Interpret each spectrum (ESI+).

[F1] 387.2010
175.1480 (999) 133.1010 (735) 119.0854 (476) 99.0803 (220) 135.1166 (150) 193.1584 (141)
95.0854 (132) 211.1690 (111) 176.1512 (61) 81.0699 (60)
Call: C19H31O8+; most likely C19H30O8 as [M+H]+. No structure assigned. Retention 2.9 min.
Peak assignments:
- 211.1690 = C13H23O2+
- 193.1584 = C13H21O+
- 175.1480 = C13H19+
- 135.1166 = C10H15+
- 133.1010 = C10H13+
- 119.0854 = C9H11+
- 99.0803 = C6H11O+
- 95.0854 = C7H11+
- 81.0699 = C6H9+

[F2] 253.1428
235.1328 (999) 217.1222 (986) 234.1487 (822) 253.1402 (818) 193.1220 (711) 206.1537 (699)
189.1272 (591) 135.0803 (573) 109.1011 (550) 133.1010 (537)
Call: Mass differences fit H2O to 235.1328, 2 H2O to 217.1222, C2H4O2 to 193.1220, CH2O2 + H2O to 189.1272. By mass alone: 135.0803 C9H11O+, 133.1010 C10H13+, 109.1011 C8H13+. Retention 3.0 min.

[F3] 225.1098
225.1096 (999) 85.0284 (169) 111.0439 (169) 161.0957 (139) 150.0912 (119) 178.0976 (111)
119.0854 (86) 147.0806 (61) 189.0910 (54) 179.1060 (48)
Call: C10H18NaO4+; most likely C10H18O4 as [M+Na]+. No structure assigned. Another ion of the same compound would help confirm this. Retention 2.9 min.
Peak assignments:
- 225.1096 = precursor
- 147.0806 = C10H11O+ (loss of H7NaO3)
- 119.0854 = C9H11+
- 111.0439 = C6H7O2+
- 85.0284 = C4H5O2+

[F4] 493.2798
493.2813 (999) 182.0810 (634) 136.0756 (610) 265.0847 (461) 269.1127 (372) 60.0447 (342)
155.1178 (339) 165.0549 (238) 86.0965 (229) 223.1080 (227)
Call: Best ion formula, uncertain: C28H37N4O4+. Retention 2.7 min.
Peak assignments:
- 493.2813 = precursor
- 265.0847 = C17H13O3+
- 223.1080 = C11H15N2O3+
- 182.0810 = C9H12NO3+
- 165.0549 = C9H9O3+
- 155.1178 = C8H15N2O+
- 136.0756 = C8H10NO+
- 86.0965 = C5H12N+
- 60.0447 = C2H6NO+
Chance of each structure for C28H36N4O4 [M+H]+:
- 0.43 O=C1C2c3cc(ccc3OC2c2ccc(O)cc2)C2CC(O)=NCCCN1CCCCNCCCN2
- 0.57 none of these

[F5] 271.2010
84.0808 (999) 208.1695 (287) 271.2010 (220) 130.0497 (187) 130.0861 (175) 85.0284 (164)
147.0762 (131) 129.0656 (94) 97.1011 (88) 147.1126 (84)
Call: Best ion formula, uncertain: C14H27N2O3+. Retention 2.9 min.
Peak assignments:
- 271.2010 = precursor
- 208.1695 = C13H22NO+ (loss of CH5NO2)
- 147.1126 = C6H15N2O2+
- 147.0762 = C5H11N2O3+
- 130.0861 = C6H12NO2+
- 130.0497 = C5H8NO3+
- 129.0656 = C5H9N2O2+
- 97.1011 = C7H13+
- 85.0284 = C4H5O2+
- 84.0808 = C5H10N+

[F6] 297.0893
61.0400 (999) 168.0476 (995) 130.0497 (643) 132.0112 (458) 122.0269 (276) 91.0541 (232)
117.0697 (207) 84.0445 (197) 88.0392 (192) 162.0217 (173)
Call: Candidate ion formulas, none certain: C13H17N2O4S+ (94% of fragment height). Mass differences fit C5H7NO3 to 168.0476. By mass alone: 130.0497 C5H8NO3+, 117.0697 C9H9+, 91.0541 C7H7+, 88.0392 C3H6NO2+, 84.0445 C4H6NO+. Retention 3.1 min.

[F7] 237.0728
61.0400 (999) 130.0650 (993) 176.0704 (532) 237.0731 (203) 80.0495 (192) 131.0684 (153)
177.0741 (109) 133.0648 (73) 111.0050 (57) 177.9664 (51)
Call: Best ion formula, uncertain: C10H14NaO5+. Some main peaks are unassigned, so the spectrum may be mixed. Retention 2.5 min.

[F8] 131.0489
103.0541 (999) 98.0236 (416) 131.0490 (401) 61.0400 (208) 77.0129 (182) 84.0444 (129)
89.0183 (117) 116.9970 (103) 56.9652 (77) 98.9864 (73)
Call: Ion formula C9H7O+; adduct and structure open. Retention 3.0 min.

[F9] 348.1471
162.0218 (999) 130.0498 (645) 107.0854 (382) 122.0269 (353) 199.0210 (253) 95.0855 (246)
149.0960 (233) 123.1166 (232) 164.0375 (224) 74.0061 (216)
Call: Best ion formula, uncertain: C15H26NO6S+. Another ion of the same compound would help confirm this. Retention 3.0 min.
Peak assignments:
- 164.0375 = C5H10NO3S+
- 162.0218 = C5H8NO3S+
- 149.0960 = C10H13O+
- 130.0498 = C5H8NO3+
- 123.1166 = C9H15+
- 122.0269 = C3H8NO2S+
- 107.0854 = C8H11+
- 95.0855 = C7H11+
- 74.0061 = C2H4NS+

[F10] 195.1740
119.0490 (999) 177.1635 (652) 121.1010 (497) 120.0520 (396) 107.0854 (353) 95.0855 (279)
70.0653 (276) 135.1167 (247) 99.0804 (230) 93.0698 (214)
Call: Mass differences fit H2O to 177.1635. By mass alone: 135.1167 C10H15+, 121.1010 C9H13+, 107.0854 C8H11+, 99.0804 C6H11O+, 95.0855 C7H11+, 93.0698 C7H9+. Retention 2.6 min.

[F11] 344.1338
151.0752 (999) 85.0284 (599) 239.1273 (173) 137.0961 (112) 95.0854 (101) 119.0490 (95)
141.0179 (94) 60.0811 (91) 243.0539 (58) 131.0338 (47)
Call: [M+NH4]+ of C15H18O8; a weak lead is 4-vinylguaiacol glucuronide, C=Cc1ccc(OC2OC(C(=O)O)C(O)C(O)C2O)c(OC)c1 or something close to it. Retention 3.0 min.
Peak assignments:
- 239.1273 = C13H19O4+
- 151.0752 = C9H11O2+
- 141.0179 = C6H5O4+
- 137.0961 = C9H13O+
- 131.0338 = C5H7O4+
- 119.0490 = C8H7O+
- 95.0854 = C7H11+
- 85.0284 = C4H5O2+
Chance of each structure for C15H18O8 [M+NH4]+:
- 0.22 4-vinylguaiacol glucuronide, C=Cc1ccc(OC2OC(C(=O)O)C(O)C(O)C2O)c(OC)c1
- 0.78 none of these

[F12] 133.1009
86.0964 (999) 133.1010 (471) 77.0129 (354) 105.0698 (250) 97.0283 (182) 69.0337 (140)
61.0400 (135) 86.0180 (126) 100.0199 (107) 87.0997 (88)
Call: Mass differences fit C2H4 to 105.0698. By mass alone: 105.0698 C8H9+. Retention 2.9 min.

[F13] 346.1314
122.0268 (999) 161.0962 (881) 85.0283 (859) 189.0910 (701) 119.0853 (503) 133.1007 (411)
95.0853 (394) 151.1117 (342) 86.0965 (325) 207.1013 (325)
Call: Best ion formula, uncertain: C15H24NO6S+. Retention 2.8 min.
Peak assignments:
- 207.1013 = C12H15O3+
- 189.0910 = C12H13O2+
- 161.0962 = C11H13O+
- 151.1117 = C10H15O+
- 133.1007 = C10H13+
- 122.0268 = C3H8NO2S+
- 119.0853 = C9H11+
- 95.0853 = C7H11+
- 86.0965 = C5H12N+
- 85.0283 = C4H5O2+

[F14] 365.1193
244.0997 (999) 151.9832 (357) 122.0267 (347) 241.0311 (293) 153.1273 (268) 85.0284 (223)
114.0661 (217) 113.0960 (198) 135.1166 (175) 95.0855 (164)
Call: C14H25N2O5S2+; most likely C14H24N2O5S2 as [M+H]+. No structure assigned. Retention 3.0 min.
Peak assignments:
- 244.0997 = C11H18NO3S+
- 241.0311 = C6H13N2O4S2+
- 153.1273 = C10H17O+
- 151.9832 = C3H6NO2S2+
- 135.1166 = C10H15+
- 122.0267 = C3H8NO2S+
- 113.0960 = C7H13O+
- 95.0855 = C7H11+
- 85.0284 = C4H5O2+

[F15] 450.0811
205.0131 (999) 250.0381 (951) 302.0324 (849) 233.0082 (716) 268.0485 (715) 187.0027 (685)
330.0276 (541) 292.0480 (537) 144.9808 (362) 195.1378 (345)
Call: Candidate ion formulas, none certain: C15H20N3O11S+ (95% of fragment height). Retention 2.5 min.

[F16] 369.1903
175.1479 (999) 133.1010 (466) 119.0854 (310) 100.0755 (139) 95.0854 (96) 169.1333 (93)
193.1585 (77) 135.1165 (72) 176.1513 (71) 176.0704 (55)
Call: Best ion formula, uncertain: C19H29O7+. Retention 2.9 min.
Peak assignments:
- 193.1585 = C13H21O+
- 175.1479 = C13H19+
- 135.1165 = C10H15+
- 133.1010 = C10H13+
- 119.0854 = C9H11+
- 95.0854 = C7H11+

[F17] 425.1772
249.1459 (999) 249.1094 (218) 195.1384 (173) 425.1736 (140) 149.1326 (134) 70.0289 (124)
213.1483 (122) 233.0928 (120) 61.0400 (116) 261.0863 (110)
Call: Best ion formula, uncertain: C19H30NaO9+. Retention 3.0 min.
Peak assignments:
- 425.1736 = precursor
- 249.1459 = C13H22NaO3+
- 249.1094 = C12H18NaO4+
- 213.1483 = C12H21O3+
- 195.1384 = C12H19O2+
- 149.1326 = C11H17+

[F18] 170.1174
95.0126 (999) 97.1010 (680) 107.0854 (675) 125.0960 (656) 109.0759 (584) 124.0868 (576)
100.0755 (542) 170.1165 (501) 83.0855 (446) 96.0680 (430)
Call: Ion formula C9H16NO2+; adduct and structure open. Retention 2.5 min.
Peak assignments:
- 170.1165 = precursor
- 125.0960 = C8H13O+ (loss of CH3NO)
- 107.0854 = C8H11+ (loss of CH5NO2)
- 100.0755 = C5H10NO+ (loss of C4H6O)
- 97.1010 = C7H13+ (loss of C2H3NO2)
- 83.0855 = C6H11+ (loss of C3H5NO2)

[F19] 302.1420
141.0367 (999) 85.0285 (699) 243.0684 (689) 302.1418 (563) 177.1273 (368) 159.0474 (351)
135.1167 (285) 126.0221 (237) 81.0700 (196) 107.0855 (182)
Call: Best ion formula, uncertain: C14H24NO4S+. Retention 2.8 min.
Peak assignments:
- 302.1418 = precursor
- 243.0684 = C11H15O4S+ (loss of C3H9N)
- 177.1273 = C12H17O+
- 159.0474 = C7H11O2S+
- 141.0367 = C7H9OS+
- 135.1167 = C10H15+
- 126.0221 = C2H8NO3S+
- 107.0855 = C8H11+
- 85.0285 = C4H5O2+
- 81.0700 = C6H9+

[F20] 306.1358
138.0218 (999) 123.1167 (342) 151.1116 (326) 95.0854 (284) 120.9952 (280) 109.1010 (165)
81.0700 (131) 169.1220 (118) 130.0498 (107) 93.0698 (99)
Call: Candidate ion formulas, none certain: C13H24NO5S+ (100% of fragment height). The first would be C13H23NO5S as [M+H]+. Under C13H24NO5S+: peaks explained: 169.1220 C10H17O2+, 151.1116 C10H15O+, 138.0218 C3H8NO3S+, 130.0498 C5H8NO3+, 123.1167 C9H15+, 120.9952 C3H5O3S+, 109.1010 C8H13+, 95.0854 C7H11+, 93.0698 C7H9+, 81.0700 C6H9+. Retention 2.5 min.

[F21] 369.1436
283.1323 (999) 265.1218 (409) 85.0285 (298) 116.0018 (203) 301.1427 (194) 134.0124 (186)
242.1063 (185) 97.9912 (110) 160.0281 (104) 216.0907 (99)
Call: By mass alone: 85.0285 C4H5O2+. Retention 3.2 min.

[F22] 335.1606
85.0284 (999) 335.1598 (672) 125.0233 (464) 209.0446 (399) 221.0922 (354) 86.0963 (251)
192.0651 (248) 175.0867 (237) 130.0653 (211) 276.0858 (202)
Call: Probably not a sample metabolite as such: calcium adduct ion, CaC11H27N4O5+. Retention 2.8 min.

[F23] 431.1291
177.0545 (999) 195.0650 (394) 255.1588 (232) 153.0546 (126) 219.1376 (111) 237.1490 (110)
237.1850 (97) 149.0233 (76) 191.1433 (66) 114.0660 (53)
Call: Candidate ion formulas, none certain: C18H27N2O6S2+ (96% of fragment height). By mass alone: 153.0546 C8H9O3+, 114.0660 C4H8N3O+. Retention 2.9 min.

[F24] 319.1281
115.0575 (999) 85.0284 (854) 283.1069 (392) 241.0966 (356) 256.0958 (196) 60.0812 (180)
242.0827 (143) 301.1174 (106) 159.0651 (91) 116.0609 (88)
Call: Ion formula C16H19N2O5+; adduct and structure open. Likely class: Carboxylic acids and derivatives. A better scan would help confirm this. Retention 3.1 min.
Peak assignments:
- 301.1174 = C16H17N2O4+ (loss of H2O)
- 283.1069 = C16H15N2O3+ (loss of 2 H2O)
- 256.0958 = C15H14NO3+ (loss of CH5NO2)
- 241.0966 = C14H13N2O2+ (loss of C2H6O3)
- 159.0651 = C7H11O4+
- 85.0284 = C4H5O2+
- 60.0812 = C3H10N+

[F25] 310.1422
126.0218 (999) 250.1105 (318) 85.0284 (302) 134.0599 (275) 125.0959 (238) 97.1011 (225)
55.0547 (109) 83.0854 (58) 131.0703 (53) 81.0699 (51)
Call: Candidate ion formulas, none certain: C11H24N3O5S+ (100% of fragment height). By mass alone: 131.0703 C6H11O3+, 125.0959 C8H13O+, 97.1011 C7H13+, 85.0284 C4H5O2+, 83.0854 C6H11+, 81.0699 C6H9+, 55.0547 C4H7+. Retention 2.8 min.

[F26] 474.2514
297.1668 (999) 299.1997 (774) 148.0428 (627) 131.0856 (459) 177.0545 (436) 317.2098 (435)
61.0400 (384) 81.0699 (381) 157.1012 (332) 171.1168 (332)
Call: C23H40NO7S+; most likely C23H39NO7S as [M+H]+. No structure assigned. Retention 3.1 min.
Peak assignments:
- 317.2098 = C20H29O3+
- 299.1997 = C20H27O2+
- 297.1668 = C20H25S+
- 177.0545 = C10H9O3+
- 171.1168 = C13H15+
- 157.1012 = C12H13+
- 148.0428 = C5H10NO2S+
- 131.0856 = C10H11+
- 81.0699 = C6H9+

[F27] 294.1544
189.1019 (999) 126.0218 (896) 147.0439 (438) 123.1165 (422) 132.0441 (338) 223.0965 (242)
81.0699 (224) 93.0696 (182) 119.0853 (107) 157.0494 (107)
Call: Best ion formula, uncertain: C12H24NO7+. A better scan would help confirm this. Retention 2.6 min.
Peak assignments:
- 223.0965 = C12H15O4+ (loss of H9NO3)
- 157.0494 = C7H9O4+
- 147.0439 = C9H7O2+
- 132.0441 = C8H6NO+
- 123.1165 = C9H15+
- 119.0853 = C9H11+
- 93.0696 = C7H9+
- 81.0699 = C6H9+

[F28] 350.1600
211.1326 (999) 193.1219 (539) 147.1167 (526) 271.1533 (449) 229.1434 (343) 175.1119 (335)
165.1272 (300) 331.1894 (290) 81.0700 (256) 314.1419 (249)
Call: Best ion formula, uncertain: C18H24NO6+. Retention 3.3 min.
Peak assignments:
- 229.1434 = C12H21O4+
- 211.1326 = C12H19O3+
- 193.1219 = C12H17O2+
- 175.1119 = C12H15O+
- 165.1272 = C11H17O+
- 147.1167 = C11H15+
- 81.0700 = C6H9+

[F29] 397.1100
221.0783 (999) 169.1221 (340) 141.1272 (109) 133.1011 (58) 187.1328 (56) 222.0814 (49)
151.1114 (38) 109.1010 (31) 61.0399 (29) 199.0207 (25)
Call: C16H22NaO10+; most likely C16H22O10 as [M+Na]+. No structure assigned. Retention 2.9 min.
Peak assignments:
- 221.0783 = C10H14NaO4+
- 187.1328 = C10H19O3+
- 169.1221 = C10H17O2+
- 141.1272 = C9H17O+
- 133.1011 = C10H13+

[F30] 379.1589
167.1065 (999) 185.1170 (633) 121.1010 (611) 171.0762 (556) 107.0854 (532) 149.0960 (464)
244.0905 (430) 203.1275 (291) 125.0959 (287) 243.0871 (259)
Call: Mass differences fit C6H8O6 to 203.1275. By mass alone: 171.0762 C7H11N2O3+, 149.0960 C10H13O+, 121.1010 C9H13+, 107.0854 C8H11+. Retention 2.5 min.

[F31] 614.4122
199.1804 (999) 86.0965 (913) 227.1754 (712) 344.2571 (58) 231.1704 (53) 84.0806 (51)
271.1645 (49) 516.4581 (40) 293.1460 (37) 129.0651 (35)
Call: C30H56N5O8+; most likely C30H55N5O8 as [M+H]+. No structure assigned. Retention 3.2 min.
Peak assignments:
- 344.2571 = C22H34NO2+
- 271.1645 = C13H23N2O4+
- 231.1704 = C11H23N2O3+
- 227.1754 = C12H23N2O2+
- 199.1804 = C11H23N2O+
- 86.0965 = C5H12N+
- 84.0806 = C5H10N+

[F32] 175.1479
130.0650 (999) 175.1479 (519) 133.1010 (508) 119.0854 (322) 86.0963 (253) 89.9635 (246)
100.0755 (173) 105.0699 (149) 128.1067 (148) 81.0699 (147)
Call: Mass differences fit C3H6 to 133.1010, C4H8 to 119.0854. By mass alone: 133.1010 C10H13+, 119.0854 C9H11+, 105.0699 C8H9+, 81.0699 C6H9+. Retention 2.9 min.

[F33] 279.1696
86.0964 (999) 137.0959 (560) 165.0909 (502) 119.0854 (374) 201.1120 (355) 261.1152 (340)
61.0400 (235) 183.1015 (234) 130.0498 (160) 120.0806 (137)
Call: Likely H-Leu-Phe-OH, CC(C)CC(N)C(=O)NC(Cc1ccccc1)C(=O)O or a close isomer (C15H22N2O3, [M+H]+). A better scan would help confirm this. Retention 2.7 min.
Peak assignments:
- 183.1015 = C10H15O3+ (loss of C5H8N2)
- 165.0909 = C10H13O2+
- 137.0959 = C9H13O+
- 130.0498 = C5H8NO3+
- 120.0806 = C8H10N+
- 119.0854 = C9H11+
- 86.0964 = C5H12N+
Chance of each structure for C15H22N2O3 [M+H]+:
- 0.47 H-Leu-Phe-OH, CC(C)CC(N)C(=O)NC(Cc1ccccc1)C(=O)O
- 0.07 H-Ile-Phe, CCC(C)C(N)C(=O)NC(Cc1ccccc1)C(=O)O
- 0.46 none of these

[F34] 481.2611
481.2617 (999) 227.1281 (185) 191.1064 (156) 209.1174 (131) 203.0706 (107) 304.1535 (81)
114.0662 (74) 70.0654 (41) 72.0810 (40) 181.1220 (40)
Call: By mass alone: 72.0810 C4H10N+, 70.0654 C4H8N+. Retention 2.8 min.

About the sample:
Sample origin: Homo sapiens
MS platform: Q Exactive
Preparation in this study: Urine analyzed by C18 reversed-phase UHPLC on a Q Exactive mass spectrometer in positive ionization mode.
This injection: material: urine; method: C18 RP-UHPLC positive mode, Q Exactive; clinical group: type 1 diabetes
Title: SEED Grants - - Urine
